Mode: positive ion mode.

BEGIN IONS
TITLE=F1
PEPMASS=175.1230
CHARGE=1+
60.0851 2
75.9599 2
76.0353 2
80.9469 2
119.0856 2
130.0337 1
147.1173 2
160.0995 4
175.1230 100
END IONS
Composition C11H15N2+; not identified further. This scan alone may not settle the call. It comes off at 1.0 min. Energy setting: 35.

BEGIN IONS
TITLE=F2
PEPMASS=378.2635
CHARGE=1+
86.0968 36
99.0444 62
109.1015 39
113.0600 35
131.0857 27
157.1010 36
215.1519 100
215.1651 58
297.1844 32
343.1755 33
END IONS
Assigned ions: 215.1651 C12H23O3+, 109.1015 C8H13+, 99.0444 C5H7O2+. Ion formula probably C22H36NO4+. Estimated probability 0.81. It comes off at 1.4 min. Energy setting: 35.

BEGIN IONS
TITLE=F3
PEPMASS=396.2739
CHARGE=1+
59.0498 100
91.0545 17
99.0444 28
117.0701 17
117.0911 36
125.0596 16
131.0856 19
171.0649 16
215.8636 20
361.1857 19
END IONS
Assigned ions: 117.0911 C6H13O2+, 99.0444 C5H7O2+, 59.0498 C3H7O+. Ion formula probably C22H38NO5+. Estimated probability 0.77. It comes off at 1.5 min. Energy setting: 35.

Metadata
Mass spectrometer: Q Exactive
Study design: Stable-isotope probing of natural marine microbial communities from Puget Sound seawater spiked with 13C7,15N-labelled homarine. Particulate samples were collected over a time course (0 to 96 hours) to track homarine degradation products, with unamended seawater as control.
Dose: 90 nM
Time: 96 hours
Treatment: 13C7,15N-labelled homarine
Latitude and longitude as deposited: 48.15 N, 123.01 W
Method: HILIC positive mode DDA
Setting: Puget Sound seawater, 8 m depth, summer
Material: marine particulate matter on filter
Project: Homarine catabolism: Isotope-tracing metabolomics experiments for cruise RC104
